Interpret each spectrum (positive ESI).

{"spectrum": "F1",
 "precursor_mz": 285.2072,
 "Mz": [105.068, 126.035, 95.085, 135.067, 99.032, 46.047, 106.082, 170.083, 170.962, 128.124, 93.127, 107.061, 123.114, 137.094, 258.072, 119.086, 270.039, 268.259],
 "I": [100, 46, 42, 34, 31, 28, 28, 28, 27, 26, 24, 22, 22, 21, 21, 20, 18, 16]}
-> Tentative formulas, best first: C17H25N4+, score 0.08. tR 18.9 min.

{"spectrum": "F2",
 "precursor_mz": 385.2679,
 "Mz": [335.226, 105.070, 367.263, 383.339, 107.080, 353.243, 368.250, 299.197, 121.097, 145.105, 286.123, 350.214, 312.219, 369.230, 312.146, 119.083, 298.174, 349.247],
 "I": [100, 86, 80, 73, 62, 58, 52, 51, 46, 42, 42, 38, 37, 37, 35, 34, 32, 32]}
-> Neutral losses: 2 H2O to 349.247. Low-mass fragments fit 107.080 C3H11N2O2+. tR 18.7 min.

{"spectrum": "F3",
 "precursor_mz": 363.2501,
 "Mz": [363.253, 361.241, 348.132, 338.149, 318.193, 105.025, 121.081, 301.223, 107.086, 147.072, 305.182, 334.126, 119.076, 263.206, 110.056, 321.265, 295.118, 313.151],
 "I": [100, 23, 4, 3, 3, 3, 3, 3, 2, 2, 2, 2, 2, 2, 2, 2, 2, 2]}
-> Neutral losses: C2H7N to 318.193. Low-mass fragments fit 107.086 C8H11+. tR 18.5 min.

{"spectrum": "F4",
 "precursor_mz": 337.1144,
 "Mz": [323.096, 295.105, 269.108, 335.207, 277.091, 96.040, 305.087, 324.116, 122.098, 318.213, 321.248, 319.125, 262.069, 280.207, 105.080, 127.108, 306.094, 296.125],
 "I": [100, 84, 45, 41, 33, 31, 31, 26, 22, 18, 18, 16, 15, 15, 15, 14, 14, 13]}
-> Neutral losses: CH4O to 305.087, C2H4O2 to 277.091. tR 18.6 min.

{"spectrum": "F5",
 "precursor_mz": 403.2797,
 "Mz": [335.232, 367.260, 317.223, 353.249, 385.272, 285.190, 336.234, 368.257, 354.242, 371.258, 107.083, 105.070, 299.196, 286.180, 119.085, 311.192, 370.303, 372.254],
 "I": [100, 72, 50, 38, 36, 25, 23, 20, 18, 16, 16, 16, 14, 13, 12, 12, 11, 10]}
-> Tentative composition C25H39O4+. A better scan would help confirm this. (p = 0.57). tR 18.6 min.
Peak formulas, by exact mass: m/z 385.272 C25H37O3+ (H2O lost); m/z 371.258 C24H35O3+ (CH4O lost); m/z 367.260 C25H35O2+ (2 H2O lost); m/z 353.249 C24H33O2+ (CH6O2 lost); m/z 335.232 C24H31O+ (CH8O3 lost); m/z 317.223 C24H29+ (CH10O4 lost); m/z 299.196 C20H27O2+ (C5H12O2 lost); m/z 119.085 C9H11+; m/z 105.070 C8H9+

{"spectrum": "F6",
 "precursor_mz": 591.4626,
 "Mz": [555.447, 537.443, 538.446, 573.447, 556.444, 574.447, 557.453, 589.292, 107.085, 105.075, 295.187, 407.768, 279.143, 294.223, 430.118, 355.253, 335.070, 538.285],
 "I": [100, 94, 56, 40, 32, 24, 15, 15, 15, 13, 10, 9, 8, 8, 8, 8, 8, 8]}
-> Tentative composition C36H63O6+. tR 18.5 min.

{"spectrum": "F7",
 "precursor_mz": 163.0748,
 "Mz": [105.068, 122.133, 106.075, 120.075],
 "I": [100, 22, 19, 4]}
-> Ion C10H11O2+, likely [M+H]+ of C10H10O2; structure open. (p = 0.84). tR 18.5 min.
Peak formulas, by exact mass: m/z 105.068 C8H9+ (C2H2O2 lost)
Ranked candidates for C10H10O2 [M+H]+: Isosafrole, CC=Cc1ccc2c(c1)OCO2 0.11; Safrole, C=CCc1ccc2c(c1)OCO2 0.04; other 0.85

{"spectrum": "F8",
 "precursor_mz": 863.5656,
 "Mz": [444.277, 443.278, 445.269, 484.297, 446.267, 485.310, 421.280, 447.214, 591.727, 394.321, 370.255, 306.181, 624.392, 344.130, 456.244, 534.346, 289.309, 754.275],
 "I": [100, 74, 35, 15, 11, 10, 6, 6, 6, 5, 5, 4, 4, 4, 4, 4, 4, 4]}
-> Tentative composition C50H80NaO10+. (p = 0.54). tR 18.9 min.

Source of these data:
Organism: Bacillus subtilis
Mass spectrometer: micrOTOF-Q II
Study design: Marine bacteria isolates were grown in A1 liquid medium and extracted with ethyl acetate for molecular networking. Isolates are annotated with insecticidal and cytotoxic activity and origin.
Preparation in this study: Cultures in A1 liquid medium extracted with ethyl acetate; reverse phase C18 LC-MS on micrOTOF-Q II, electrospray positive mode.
Medium: A1 liquid medium
Insecticidal activity class: A
Material: bacterial culture extract
Extract: ethyl acetate
Method: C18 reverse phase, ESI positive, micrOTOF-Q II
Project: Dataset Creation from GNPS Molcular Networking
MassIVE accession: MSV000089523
